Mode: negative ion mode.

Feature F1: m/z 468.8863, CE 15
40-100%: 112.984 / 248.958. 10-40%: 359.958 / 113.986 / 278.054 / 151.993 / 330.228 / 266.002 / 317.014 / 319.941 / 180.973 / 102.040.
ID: Likely inorganic or metal-containing ion. A better scan would help confirm this. Confidence 0.78. tR 13.2 min.

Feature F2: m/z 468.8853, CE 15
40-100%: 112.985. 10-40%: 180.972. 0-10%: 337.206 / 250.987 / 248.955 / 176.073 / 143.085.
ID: Likely inorganic or metal-containing ion. Confidence 0.80. tR 13.3 min.

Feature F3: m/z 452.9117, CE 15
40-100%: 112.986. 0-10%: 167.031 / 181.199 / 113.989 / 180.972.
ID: Likely inorganic or metal-containing ion. Confidence 0.80. tR 13.3 min.

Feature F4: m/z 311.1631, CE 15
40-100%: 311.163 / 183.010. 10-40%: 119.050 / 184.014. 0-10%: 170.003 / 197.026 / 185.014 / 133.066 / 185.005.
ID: Best ion formula, uncertain: C20H23O3-. A better scan would help confirm this. Confidence 0.80. tR 13.4 min.

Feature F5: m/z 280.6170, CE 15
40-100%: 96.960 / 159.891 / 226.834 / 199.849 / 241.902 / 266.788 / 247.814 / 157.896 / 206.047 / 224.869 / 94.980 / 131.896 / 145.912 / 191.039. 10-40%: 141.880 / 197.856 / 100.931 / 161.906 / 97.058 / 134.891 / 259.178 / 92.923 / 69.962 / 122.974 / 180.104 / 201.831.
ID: Likely multiply charged ion. This ion alone may not settle the call. Confidence 0.90. tR 13.6 min.

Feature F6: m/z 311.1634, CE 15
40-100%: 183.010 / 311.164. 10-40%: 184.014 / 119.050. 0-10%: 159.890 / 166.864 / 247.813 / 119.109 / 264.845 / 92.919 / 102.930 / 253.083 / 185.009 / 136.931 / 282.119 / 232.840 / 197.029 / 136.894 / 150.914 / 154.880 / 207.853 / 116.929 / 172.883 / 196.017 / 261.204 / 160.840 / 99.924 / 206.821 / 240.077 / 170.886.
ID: Best ion formula, uncertain: C20H23O3-. A better scan would help confirm this. Confidence 0.80. tR 13.6 min.

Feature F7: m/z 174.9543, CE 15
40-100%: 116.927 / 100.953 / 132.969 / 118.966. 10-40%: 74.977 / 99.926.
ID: Likely inorganic or metal-containing ion. A better scan would help confirm this. Confidence 0.78. tR 13.6 min.

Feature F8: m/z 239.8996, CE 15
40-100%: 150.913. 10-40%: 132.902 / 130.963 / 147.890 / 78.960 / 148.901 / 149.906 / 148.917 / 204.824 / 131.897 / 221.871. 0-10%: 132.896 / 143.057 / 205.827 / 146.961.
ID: Likely inorganic or metal-containing ion. Confidence 0.80. tR 13.7 min.

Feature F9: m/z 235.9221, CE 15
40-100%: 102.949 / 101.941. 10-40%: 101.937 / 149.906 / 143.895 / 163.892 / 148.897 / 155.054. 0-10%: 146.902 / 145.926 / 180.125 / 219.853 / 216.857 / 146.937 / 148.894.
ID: Likely inorganic or metal-containing ion. Confidence 0.80. tR 13.8 min.

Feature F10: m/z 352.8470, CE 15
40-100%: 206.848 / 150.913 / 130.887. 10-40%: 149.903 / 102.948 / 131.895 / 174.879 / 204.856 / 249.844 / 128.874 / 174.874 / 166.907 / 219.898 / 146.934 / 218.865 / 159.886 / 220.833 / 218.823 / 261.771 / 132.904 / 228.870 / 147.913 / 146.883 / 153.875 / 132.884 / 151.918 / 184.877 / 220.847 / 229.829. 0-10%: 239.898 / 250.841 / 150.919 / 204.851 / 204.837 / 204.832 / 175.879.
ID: Likely inorganic or metal-containing ion. A better scan would help confirm this. Confidence 0.78. tR 13.9 min.

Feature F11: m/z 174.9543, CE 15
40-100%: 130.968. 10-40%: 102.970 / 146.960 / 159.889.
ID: Likely inorganic or metal-containing ion. A better scan would help confirm this. Confidence 0.78. tR 13.9 min.

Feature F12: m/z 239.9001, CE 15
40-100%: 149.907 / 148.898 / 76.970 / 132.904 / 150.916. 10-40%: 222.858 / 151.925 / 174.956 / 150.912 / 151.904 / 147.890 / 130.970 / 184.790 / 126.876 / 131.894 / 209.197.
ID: Likely inorganic or metal-containing ion. A better scan would help confirm this. Confidence 0.76. tR 13.9 min.

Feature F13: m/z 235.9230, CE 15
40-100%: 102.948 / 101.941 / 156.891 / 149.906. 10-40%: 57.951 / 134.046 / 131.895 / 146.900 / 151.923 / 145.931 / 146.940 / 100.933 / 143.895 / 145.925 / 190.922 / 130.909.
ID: Likely inorganic or metal-containing ion. A better scan would help confirm this. Confidence 0.78. tR 13.9 min.

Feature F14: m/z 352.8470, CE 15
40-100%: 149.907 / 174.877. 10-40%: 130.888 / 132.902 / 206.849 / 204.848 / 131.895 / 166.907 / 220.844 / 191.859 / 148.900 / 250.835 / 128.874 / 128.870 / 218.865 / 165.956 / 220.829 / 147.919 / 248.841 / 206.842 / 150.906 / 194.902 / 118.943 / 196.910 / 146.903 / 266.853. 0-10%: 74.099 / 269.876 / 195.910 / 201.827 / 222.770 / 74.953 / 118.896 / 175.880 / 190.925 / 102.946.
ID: Likely inorganic or metal-containing ion. A better scan would help confirm this. Confidence 0.78. tR 14.0 min.

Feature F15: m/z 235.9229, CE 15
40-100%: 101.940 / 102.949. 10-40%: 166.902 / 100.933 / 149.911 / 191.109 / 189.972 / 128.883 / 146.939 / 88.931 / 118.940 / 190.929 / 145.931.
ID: Likely inorganic or metal-containing ion. A better scan would help confirm this. Confidence 0.78. tR 14.1 min.

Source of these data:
Instrument: Waters SYNAPT G2-S
